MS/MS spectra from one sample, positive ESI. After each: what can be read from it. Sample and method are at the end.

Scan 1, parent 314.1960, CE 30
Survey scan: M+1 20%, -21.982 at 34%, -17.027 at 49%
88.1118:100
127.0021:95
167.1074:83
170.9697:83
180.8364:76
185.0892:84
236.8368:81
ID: Tentative composition C16H28NO5+. Some main peaks are unassigned, so the spectrum may be mixed. RT = 28.4 min

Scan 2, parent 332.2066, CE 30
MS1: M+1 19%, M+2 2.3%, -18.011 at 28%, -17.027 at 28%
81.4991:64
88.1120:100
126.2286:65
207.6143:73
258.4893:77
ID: Composition C16H30NO6+; not identified further. This scan alone may not settle the call. Some main peaks are unassigned, so the spectrum may be mixed. RT = 28.4 min

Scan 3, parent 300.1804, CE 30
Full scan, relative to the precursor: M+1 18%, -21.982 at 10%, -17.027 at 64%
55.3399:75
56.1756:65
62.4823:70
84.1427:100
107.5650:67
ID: Tentative composition C15H26NO5+. Another ion of the same compound would help confirm this. Some main peaks are unassigned, so the spectrum may be mixed. RT = 28.4 min

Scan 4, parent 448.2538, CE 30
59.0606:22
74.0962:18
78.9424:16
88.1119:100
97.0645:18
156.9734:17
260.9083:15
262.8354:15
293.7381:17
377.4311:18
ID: By mass alone: 97.0645 C6H9O+, 88.1119 C5H14N+, 74.0962 C4H12N+, 59.0606 C2H7N2+. No confident formula. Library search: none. The spectrum may be mixed. RT = 28.4 min

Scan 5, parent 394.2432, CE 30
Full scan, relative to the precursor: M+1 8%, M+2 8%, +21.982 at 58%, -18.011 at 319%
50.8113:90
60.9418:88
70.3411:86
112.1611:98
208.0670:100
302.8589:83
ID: Tentative composition C18H36NO8+. Another ion of the same compound would help confirm this. Some main peaks are unassigned, so the spectrum may be mixed. RT = 28.4 min

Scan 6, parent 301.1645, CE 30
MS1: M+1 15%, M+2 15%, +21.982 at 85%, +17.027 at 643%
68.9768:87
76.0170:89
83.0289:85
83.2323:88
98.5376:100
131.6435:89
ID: Tentative composition C15H25O6+. Another ion of the same compound would help confirm this. Some main peaks are unassigned, so the spectrum may be mixed. RT = 28.4 min

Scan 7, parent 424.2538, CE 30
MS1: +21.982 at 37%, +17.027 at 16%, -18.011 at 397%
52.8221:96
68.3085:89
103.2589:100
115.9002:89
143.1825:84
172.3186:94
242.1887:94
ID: Tentative composition C19H38NO9+. Another ion of the same compound would help confirm this. Some main peaks are unassigned, so the spectrum may be mixed. RT = 28.4 min

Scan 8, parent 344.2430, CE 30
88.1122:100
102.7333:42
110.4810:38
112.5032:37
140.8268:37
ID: Tentative composition C18H34NO5+. This scan alone may not settle the call. Some main peaks are unassigned, so the spectrum may be mixed. The spectrum may be mixed. RT = 28.4 min

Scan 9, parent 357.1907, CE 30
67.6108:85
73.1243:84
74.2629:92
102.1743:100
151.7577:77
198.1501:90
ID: Tentative composition C18H29O7+. Another ion of the same compound would help confirm this. Some main peaks are unassigned, so the spectrum may be mixed. The spectrum may be mixed. RT = 28.4 min

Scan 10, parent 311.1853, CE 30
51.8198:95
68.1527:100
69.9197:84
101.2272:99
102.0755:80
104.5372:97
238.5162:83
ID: Tentative composition C17H27O5+. Another ion of the same compound would help confirm this. Some main peaks are unassigned, so the spectrum may be mixed. The spectrum may be mixed. RT = 28.4 min

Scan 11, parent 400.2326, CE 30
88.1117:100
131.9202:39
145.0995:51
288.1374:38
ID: Tentative composition C20H34NO7+. This scan alone may not settle the call. The spectrum may be mixed. RT = 28.4 min

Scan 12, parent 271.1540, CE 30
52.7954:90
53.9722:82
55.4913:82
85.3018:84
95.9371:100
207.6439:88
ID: Tentative composition C14H23O5+. This scan alone may not settle the call. Some main peaks are unassigned, so the spectrum may be mixed. The spectrum may be mixed. RT = 28.4 min

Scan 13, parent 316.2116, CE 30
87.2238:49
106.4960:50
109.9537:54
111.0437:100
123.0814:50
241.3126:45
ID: Tentative composition C16H30NO5+. Some main peaks are unassigned, so the spectrum may be mixed. The spectrum may be mixed. RT = 28.4 min

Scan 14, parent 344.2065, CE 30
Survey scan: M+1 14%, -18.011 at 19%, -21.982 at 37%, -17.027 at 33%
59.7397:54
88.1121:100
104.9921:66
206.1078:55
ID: Tentative composition C17H30NO6+. This scan alone may not settle the call. Some main peaks are unassigned, so the spectrum may be mixed. RT = 28.4 min

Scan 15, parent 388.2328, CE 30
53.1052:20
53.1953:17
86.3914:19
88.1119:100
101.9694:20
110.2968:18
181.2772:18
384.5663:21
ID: Tentative composition C19H34NO7+. This scan alone may not settle the call. Some main peaks are unassigned, so the spectrum may be mixed. The spectrum may be mixed. RT = 28.4 min

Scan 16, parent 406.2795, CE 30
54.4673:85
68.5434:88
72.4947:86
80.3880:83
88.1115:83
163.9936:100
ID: Tentative composition C20H40NO7+. This scan alone may not settle the call. Some main peaks are unassigned, so the spectrum may be mixed. The spectrum may be mixed. RT = 28.4 min

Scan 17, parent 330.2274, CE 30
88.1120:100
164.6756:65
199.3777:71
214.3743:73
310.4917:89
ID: Composition C17H32NO5+; not identified further. This scan alone may not settle the call. Some main peaks are unassigned, so the spectrum may be mixed. The spectrum may be mixed. RT = 28.4 min

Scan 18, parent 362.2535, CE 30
52.8958:32
97.0646:56 C6H9O+
99.0439:100 C5H7O2+
100.9714:38
101.0593:61 C5H9O2+
104.9916:42
113.0595:99 C6H9O2+
115.0745:41 C6H11O2+
121.1010:32 C9H13+
124.9931:38
228.9622:45
233.9909:34
257.9178:32
303.8079:39
ID: Tentative composition C18H36NO6+. This scan alone may not settle the call. Confidence 0.84. The spectrum may be mixed. RT = 28.4 min

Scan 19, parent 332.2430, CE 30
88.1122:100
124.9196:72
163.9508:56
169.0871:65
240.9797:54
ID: Tentative composition C17H34NO5+. Some main peaks are unassigned, so the spectrum may be mixed. The spectrum may be mixed. RT = 28.4 min

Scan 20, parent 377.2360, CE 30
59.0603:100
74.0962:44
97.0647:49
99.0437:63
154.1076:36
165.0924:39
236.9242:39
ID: Tentative composition C18H34NO7+. What was isolated is the M+1 isotope of that ion. The spectrum may be mixed. RT = 28.4 min

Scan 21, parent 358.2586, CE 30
51.1235:35
51.2521:28
74.0965:46 C4H12N+
79.1887:29
88.1118:100 C5H14N+
289.8846:29
ID: Tentative composition C19H36NO5+. Confidence 0.52. The spectrum may be mixed. RT = 28.4 min

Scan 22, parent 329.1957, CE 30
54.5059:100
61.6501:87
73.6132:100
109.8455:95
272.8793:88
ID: Tentative composition C17H29O6+. Another ion of the same compound would help confirm this. Some main peaks are unassigned, so the spectrum may be mixed. The spectrum may be mixed. RT = 28.4 min

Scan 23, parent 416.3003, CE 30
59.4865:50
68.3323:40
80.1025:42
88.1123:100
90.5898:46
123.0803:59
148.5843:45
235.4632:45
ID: Tentative composition C22H42NO6+. This scan alone may not settle the call. Some main peaks are unassigned, so the spectrum may be mixed. The spectrum may be mixed. RT = 28.4 min

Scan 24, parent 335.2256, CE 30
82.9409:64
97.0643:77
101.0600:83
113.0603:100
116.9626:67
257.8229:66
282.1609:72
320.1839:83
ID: Composition C16H32NO6+; not identified further. What was isolated is the M+1 isotope of that ion. The spectrum may be mixed. RT = 28.4 min

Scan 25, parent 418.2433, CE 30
52.0383:53
74.0965:66 C4H12N+
88.1118:100 C5H14N+
99.0437:60 C5H7O2+
122.1007:62
123.0811:75 C8H11O+
ID: Tentative composition C20H36NO8+. Another ion of the same compound would help confirm this. Confidence 0.55. The spectrum may be mixed. RT = 28.4 min

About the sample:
Organism: Caenorhabditis elegans
Instrument: Thermo Orbitrap ID-X Tribrid
Run details: material: whole worms (day 1 adults); method: positive mode lipidomics, C18; time: day 1 adult; medium: NGM plates with OP50, 51 mM NaCl; genotype: osm-8(dr170) ptr-23(dr180) double mutant; sample source: C.Elegans tissue
Title: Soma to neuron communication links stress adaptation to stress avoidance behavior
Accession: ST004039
